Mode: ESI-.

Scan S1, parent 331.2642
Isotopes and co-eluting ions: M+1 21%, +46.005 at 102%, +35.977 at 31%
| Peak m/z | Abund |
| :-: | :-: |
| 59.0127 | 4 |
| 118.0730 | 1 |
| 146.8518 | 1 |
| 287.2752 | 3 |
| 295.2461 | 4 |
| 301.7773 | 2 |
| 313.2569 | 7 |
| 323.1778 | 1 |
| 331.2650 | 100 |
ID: Tentative composition C22H35O2-. Retention time: 183 s. Collision energy 40.

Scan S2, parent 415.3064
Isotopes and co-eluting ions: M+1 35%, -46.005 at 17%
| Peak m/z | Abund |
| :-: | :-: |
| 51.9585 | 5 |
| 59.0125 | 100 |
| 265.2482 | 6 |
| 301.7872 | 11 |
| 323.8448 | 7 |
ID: Tentative composition C23H43O6-. This scan alone may not settle the call. Retention time: 182 s. Collision energy 40.

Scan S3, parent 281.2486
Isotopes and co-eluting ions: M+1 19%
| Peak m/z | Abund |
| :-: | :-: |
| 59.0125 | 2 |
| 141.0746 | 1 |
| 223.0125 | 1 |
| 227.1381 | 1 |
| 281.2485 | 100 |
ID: The ion is C18H33O2-. Possibly formed in the source. Retention time: 188 s. Collision energy 40.

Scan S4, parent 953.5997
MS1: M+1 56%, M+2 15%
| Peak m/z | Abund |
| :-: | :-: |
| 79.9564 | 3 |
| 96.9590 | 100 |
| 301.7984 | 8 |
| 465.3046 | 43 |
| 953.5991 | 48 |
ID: Tentative composition C54H90NaO8S2-. This ion alone may not settle the call. Retention time: 185 s. Collision energy 40.

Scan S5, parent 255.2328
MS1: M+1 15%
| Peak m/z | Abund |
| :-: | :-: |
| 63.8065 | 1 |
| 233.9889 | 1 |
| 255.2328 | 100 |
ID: Tentative composition C16H31O2-. This scan alone may not settle the call. Retention time: 183 s. Collision energy 40.

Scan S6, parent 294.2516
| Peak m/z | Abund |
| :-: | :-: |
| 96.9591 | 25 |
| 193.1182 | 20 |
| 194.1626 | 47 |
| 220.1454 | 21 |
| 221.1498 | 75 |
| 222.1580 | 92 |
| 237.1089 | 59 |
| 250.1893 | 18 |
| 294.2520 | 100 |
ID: Tentative composition C19H33O2-. What was isolated is the M+1 isotope of that ion. Retention time: 181 s. Collision energy 40.

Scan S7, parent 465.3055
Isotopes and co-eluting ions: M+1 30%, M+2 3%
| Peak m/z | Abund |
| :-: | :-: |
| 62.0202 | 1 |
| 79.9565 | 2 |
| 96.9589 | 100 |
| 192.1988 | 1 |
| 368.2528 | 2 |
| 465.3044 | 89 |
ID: The ion is C27H45O4S-. Retention time: 188 s. Collision energy 40.

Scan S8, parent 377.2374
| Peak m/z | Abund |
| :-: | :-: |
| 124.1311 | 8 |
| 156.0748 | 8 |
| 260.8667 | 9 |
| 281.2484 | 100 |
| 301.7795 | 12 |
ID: Tentative composition C19H37O5S-. Estimated probability 0.50. The spectrum may be mixed. Retention time: 181 s. Collision energy 40.
Candidates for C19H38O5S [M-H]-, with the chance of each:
  1-methoxy-1-oxooctadecane-2-sulfonic acid, CCCCCCCCCCCCCCCCC(C(=O)OC)S(=O)(=O)O, p=0.12
  other, p=0.88

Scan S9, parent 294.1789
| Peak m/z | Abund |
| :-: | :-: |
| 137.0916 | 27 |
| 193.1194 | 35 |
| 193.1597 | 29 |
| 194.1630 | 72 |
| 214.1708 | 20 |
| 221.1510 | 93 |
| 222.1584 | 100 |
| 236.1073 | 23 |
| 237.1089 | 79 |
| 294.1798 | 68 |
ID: Tentative composition C17H25O4-. What was isolated is the M+1 isotope of that ion. Retention time: 182 s. Collision energy 40.

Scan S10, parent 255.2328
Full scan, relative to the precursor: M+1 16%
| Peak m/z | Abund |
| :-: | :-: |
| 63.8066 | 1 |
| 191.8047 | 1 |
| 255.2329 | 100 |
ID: Tentative composition C16H31O2-. This scan alone may not settle the call. Retention time: 187 s. Collision energy 40.

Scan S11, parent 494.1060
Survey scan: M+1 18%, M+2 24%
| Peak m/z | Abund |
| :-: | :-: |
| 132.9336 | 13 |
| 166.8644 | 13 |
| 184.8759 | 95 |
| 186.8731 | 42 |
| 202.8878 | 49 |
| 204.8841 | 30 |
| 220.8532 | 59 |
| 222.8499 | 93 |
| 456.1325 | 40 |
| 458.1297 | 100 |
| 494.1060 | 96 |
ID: Likely inorganic or metal-containing ion. Estimated probability 0.80. Retention time: 186 s. Collision energy 40.

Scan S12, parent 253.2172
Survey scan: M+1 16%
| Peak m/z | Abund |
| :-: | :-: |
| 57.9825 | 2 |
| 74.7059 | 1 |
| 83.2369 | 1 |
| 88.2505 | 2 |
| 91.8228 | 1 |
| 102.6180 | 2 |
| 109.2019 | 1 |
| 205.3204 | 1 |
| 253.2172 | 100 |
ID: Tentative composition C16H29O2-. This scan alone may not settle the call. Retention time: 184 s. Collision energy 40.

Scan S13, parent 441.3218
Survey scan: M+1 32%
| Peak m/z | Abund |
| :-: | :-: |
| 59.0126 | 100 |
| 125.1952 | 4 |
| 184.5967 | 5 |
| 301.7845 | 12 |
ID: Tentative composition C25H45O6-. This scan alone may not settle the call. Retention time: 187 s. Collision energy 40.

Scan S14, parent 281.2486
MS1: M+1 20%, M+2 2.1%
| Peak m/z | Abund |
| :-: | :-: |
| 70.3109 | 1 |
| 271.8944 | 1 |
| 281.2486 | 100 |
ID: Tentative composition C18H33O2-. Possibly formed in the source. Retention time: 183 s. Collision energy 40.

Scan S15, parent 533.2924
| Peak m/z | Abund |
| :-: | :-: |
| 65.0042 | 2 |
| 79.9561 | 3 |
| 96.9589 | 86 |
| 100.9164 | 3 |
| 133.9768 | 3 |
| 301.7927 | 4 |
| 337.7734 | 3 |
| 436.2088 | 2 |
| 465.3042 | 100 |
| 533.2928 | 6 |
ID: Likely cholesterol sulfate, CC(C)CCCC(C)C1CCC2C3CC=C4CC(OS(=O)(=O)O)CCC4(C)C3CCC12C or a close isomer (C27H46O4S, [M-H+HCOONa]-). Likely class: Steroids and steroid derivatives. This ion alone may not settle the call. Estimated probability 0.78. Retention time: 185 s. Collision energy 40.

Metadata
Source: Homo sapiens
MS platform: Thermo Q Exactive HF hybrid Orbitrap
Time: 4 days
Treatment: mock infection (DMEM only)
Material: A549 cells
Strain: A549
Title: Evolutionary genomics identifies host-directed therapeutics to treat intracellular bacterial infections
